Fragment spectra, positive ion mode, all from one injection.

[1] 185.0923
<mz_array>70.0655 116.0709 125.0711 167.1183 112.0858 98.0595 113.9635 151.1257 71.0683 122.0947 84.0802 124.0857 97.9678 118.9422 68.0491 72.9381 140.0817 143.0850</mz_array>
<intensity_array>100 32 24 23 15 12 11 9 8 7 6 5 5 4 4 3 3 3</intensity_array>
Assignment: Likely formula C8H12N2O3 ([M+H]+, ion C8H13N2O3+). tR 53 s.
Annotated peaks: 68.0491: C4H6N+; 70.0655: C4H8N+; 84.0802: C5H10N+; 98.0595: C5H8NO+ loss of C3H5NO2; 116.0709: C5H10NO2+ loss of C3H3NO; 125.0711: C6H9N2O+ loss of C2H4O2
Chance of each structure for C8H12N2O3 [M+H]+: C=NCC(=O)N1CCCC1C(=O)O (in silico), p=0.13; C=C(N)C(=O)N1CCCC1C(=O)O (in silico), p=0.04; something else, p=0.83

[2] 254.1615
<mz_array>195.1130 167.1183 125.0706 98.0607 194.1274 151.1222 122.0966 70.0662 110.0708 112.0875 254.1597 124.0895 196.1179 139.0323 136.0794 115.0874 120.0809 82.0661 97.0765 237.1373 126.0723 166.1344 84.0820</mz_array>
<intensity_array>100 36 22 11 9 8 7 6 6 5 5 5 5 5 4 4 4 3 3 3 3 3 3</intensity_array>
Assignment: Tentatively Verpacamide A, NC(N)=NCCCC1NC(=O)C2CCCN2C1=O or a related isomer (C11H19N5O2, [M+H]+). Likely class: Carboxylic acids and derivatives. tR 54 s.
Annotated peaks: 98.0607: C5H8NO+; 110.0708: C5H8N3+; 112.0875: C5H10N3+; 122.0966: C8H12N+; 125.0706: C6H9N2O+; 151.1222: C9H15N2+; 167.1183: C9H15N2O+ loss of C2H5N3O; 195.1130: C10H15N2O2+ loss of CH5N3; 254.1597: precursor
Chance of each structure for C11H19N5O2 [M+H]+: Verpacamide A, NC(N)=NCCCC1NC(=O)C2CCCN2C1=O, p=0.53; something else, p=0.47

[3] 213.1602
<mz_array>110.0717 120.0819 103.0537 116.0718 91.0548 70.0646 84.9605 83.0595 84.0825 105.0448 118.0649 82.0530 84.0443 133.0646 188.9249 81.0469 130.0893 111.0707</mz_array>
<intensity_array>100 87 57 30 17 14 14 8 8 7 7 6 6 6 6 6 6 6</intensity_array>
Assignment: Ion formula C11H21N2O2+; adduct and structure open. A better scan would help confirm this. tR 54 s.
Annotated peaks: 70.0646: C4H8N+; 83.0595: C4H7N2+; 84.0443: C4H6NO+; 91.0548: C7H7+; 103.0537: C8H7+; 105.0448: C6H5N2+; 118.0649: C8H8N+ loss of C3H13NO2

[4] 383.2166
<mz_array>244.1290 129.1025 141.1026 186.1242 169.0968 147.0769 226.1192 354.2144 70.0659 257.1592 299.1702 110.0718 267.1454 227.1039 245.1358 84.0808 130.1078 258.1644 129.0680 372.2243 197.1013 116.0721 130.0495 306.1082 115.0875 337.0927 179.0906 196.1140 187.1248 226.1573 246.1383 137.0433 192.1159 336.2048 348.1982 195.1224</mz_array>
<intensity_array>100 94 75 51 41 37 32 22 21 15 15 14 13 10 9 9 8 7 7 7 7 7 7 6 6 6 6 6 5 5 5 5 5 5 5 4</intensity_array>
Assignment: Fragments with one fitting formula: 141.1026 C7H13N2O+, 130.0495 C5H8NO3+, 115.0875 C5H11N2O+, 84.0808 C5H10N+, 70.0659 C4H8N+. Commonly read as 70.0659 (proline immonium), though other structures fit. Ranked ion formulas (unconfirmed): C19H31N2O6+ (score 0.34, explains 78%). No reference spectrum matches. tR 58 s.

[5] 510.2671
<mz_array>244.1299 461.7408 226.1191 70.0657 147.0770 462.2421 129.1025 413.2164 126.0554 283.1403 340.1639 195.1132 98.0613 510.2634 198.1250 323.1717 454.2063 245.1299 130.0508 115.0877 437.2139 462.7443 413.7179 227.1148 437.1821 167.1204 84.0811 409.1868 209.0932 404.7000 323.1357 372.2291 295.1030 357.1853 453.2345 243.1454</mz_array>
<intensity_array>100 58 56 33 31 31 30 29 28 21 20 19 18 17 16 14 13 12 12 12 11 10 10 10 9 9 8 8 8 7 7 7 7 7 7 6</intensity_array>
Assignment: Tentative composition C22H36N7O7+. tR 61 s.
Annotated peaks: 70.0657: C4H8N+; 84.0811: C5H10N+; 126.0554: C6H8NO2+; 130.0508: C5H8NO3+; 147.0770: C5H11N2O3+; 195.1132: C10H15N2O2+; 209.0932: C10H13N2O3+; 226.1191: C10H16N3O3+; 227.1148: C9H15N4O3+; 243.1454: C10H19N4O3+; 283.1403: C12H19N4O4+; 295.1030: C12H15N4O5+; 323.1357: C14H19N4O5+; 323.1717: C15H23N4O4+; 340.1639: C19H22N3O3+; 437.2139: C19H29N6O6+ loss of C3H7NO; 453.2345: C21H33N4O7+ loss of CH3N3; 454.2063: C18H28N7O7+ loss of C4H8; 510.2634: precursor

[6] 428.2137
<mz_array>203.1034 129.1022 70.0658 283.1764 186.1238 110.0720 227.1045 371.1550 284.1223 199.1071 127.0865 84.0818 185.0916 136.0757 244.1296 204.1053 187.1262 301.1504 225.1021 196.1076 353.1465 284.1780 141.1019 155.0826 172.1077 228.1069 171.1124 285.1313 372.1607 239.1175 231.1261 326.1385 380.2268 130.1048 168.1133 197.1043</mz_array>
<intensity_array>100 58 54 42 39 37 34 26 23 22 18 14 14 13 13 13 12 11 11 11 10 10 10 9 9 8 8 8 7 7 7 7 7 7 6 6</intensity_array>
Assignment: Fragments with one fitting formula: 172.1077 C7H14N3O2+, 70.0658 C4H8N+. Commonly read as 70.0658 (proline immonium), though other structures fit. Ranked ion formulas (unconfirmed): C18H30N5O7+ (score 0.09, explains 89%). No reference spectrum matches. tR 63 s.

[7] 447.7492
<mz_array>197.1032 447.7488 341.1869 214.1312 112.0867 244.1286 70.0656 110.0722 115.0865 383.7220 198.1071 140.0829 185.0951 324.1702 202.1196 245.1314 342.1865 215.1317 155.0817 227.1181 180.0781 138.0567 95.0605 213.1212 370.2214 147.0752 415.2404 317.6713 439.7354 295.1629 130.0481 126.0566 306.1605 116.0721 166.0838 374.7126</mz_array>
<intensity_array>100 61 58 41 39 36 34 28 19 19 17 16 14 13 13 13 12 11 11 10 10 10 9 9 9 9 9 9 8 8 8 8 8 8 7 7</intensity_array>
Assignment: Fragments with one fitting formula: 115.0865 C5H11N2O+, 112.0867 C5H10N3+, 95.0605 C5H7N2+, 70.0656 C4H8N+. Commonly read as 70.0656 (proline immonium), though other structures fit. Formula: undetermined. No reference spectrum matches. tR 64 s.

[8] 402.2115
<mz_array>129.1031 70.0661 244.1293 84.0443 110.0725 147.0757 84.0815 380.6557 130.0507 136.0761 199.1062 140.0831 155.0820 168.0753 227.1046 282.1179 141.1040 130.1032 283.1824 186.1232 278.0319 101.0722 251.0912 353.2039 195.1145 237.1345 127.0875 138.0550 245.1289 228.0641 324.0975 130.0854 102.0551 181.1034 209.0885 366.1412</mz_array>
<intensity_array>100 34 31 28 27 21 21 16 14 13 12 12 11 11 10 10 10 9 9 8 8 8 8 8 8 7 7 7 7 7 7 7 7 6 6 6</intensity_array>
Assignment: Fragments with one fitting formula: 147.0757 C5H11N2O3+, 136.0761 C8H10NO+, 130.0507 C5H8NO3+, 127.0875 C6H11N2O+, 102.0551 C4H8NO2+, 84.0815 C5H10N+, 84.0443 C4H6NO+. Commonly read as 84.0815 (lysine or pipecolate immonium), 84.0443 (glutamate or glutamine fragment), though other structures fit. Formula: undetermined. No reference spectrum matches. tR 66 s.

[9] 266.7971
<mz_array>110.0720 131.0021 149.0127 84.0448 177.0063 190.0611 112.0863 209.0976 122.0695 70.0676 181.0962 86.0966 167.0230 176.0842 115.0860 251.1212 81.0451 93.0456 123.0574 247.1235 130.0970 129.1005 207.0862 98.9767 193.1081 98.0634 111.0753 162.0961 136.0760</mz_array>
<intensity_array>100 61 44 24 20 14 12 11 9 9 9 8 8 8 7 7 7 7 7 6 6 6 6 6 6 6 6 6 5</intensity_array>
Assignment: Formula: undetermined. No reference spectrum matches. tR 83 s.

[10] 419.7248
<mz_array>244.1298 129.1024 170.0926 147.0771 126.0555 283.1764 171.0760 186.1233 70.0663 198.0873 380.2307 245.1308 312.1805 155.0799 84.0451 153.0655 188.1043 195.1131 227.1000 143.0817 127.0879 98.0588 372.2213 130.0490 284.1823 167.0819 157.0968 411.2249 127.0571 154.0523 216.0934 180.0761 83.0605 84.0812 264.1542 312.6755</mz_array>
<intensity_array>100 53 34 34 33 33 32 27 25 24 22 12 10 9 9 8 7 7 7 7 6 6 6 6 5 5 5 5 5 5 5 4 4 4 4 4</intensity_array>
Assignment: Fragments with one fitting formula: 171.0760 C7H11N2O3+, 130.0490 C5H8NO3+, 126.0555 C6H8NO2+, 84.0451 C4H6NO+. Formula: undetermined. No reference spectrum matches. tR 92 s.

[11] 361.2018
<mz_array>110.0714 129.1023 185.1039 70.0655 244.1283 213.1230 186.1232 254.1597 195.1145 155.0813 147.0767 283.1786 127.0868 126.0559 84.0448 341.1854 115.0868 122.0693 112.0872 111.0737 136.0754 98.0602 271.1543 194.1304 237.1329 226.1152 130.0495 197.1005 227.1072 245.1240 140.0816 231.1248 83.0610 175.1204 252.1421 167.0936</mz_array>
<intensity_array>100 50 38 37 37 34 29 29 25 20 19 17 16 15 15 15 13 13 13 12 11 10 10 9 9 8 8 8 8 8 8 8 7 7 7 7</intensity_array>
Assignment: Fragments with one fitting formula: 140.0816 C6H10N3O+, 130.0495 C5H8NO3+, 127.0868 C6H11N2O+, 115.0868 C5H11N2O+, 98.0602 C5H8NO+, 84.0448 C4H6NO+, 83.0610 C4H7N2+, 70.0655 C4H8N+. Commonly read as 84.0448 (glutamate or glutamine fragment), 70.0655 (proline immonium), though other structures fit. Formula: undetermined. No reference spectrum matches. tR 92 s.

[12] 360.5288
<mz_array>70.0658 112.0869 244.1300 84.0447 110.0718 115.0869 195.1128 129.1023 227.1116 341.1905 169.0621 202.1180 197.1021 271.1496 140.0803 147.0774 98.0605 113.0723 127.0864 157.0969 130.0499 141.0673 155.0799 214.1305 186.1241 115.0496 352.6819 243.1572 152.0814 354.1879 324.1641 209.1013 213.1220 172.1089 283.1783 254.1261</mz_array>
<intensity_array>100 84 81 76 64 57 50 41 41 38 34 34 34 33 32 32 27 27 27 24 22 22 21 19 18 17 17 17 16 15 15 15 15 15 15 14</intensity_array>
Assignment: Fragments with one fitting formula: 152.0814 C7H10N3O+, 130.0499 C5H8NO3+, 115.0869 C5H11N2O+, 115.0496 C4H7N2O2+, 98.0605 C5H8NO+, 84.0447 C4H6NO+, 70.0658 C4H8N+. Commonly read as 84.0447 (glutamate or glutamine fragment), 70.0658 (proline immonium), though other structures fit. Formula: undetermined. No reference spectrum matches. tR 97 s.

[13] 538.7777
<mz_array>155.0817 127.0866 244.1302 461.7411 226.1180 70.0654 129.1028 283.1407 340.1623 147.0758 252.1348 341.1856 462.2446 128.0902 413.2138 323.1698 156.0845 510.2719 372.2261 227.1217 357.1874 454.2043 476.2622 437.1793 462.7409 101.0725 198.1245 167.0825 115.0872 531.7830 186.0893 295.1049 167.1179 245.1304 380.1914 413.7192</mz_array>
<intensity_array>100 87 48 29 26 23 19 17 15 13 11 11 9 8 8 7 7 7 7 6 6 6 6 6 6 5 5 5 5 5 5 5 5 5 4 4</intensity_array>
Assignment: Fragments with one fitting formula: 147.0758 C5H11N2O3+, 115.0872 C5H11N2O+, 70.0654 C4H8N+. Commonly read as 70.0654 (proline immonium), though other structures fit. Formula: undetermined. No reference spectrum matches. tR 97 s.

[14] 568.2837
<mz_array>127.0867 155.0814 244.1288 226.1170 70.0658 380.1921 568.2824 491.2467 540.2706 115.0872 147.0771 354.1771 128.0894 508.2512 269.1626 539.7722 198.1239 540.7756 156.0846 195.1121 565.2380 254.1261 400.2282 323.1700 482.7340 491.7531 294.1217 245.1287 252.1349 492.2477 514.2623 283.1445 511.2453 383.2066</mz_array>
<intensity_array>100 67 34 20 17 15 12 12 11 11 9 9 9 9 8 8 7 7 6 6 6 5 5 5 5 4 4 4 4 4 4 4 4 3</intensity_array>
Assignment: Fragments with one fitting formula: 127.0867 C6H11N2O+, 115.0872 C5H11N2O+, 70.0658 C4H8N+. Commonly read as 70.0658 (proline immonium), though other structures fit. Formula: undetermined. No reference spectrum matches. tR 97 s.

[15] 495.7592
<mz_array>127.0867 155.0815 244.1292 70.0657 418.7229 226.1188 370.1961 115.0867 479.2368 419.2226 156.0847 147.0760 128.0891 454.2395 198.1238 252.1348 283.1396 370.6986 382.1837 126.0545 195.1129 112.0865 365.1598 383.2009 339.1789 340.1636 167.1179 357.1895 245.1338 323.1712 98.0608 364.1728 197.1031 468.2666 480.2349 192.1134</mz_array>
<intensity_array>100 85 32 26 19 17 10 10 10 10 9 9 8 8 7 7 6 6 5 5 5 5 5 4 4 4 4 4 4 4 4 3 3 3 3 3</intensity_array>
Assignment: Fragments with one fitting formula: 147.0760 C5H11N2O3+, 127.0867 C6H11N2O+, 115.0867 C5H11N2O+, 70.0657 C4H8N+. Commonly read as 70.0657 (proline immonium), though other structures fit. Formula: undetermined. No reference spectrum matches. tR 119 s.

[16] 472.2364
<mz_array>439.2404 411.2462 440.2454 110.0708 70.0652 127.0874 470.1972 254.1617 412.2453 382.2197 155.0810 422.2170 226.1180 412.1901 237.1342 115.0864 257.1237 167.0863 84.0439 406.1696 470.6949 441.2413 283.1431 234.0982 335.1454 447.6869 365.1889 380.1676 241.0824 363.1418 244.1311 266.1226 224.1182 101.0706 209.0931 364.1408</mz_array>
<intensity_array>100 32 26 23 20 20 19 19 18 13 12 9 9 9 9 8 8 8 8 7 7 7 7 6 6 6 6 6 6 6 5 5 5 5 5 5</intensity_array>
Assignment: Fragments with one fitting formula: 127.0874 C6H11N2O+, 115.0864 C5H11N2O+, 110.0708 C5H8N3+, 84.0439 C4H6NO+, 70.0652 C4H8N+. Commonly read as 110.0708 (histidine immonium), 70.0652 (proline immonium), though other structures fit. Formula: undetermined. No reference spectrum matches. tR 120 s.

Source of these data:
Species: Homo sapiens
MS platform: maXis
Study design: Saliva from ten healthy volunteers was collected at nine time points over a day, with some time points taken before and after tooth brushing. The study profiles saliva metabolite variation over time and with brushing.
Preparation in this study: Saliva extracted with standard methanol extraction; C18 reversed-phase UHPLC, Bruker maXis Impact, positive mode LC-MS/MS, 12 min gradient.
Sample: extract: methanol; time: time point 3; material: saliva
Study: SEED - Saliva Metabolomics
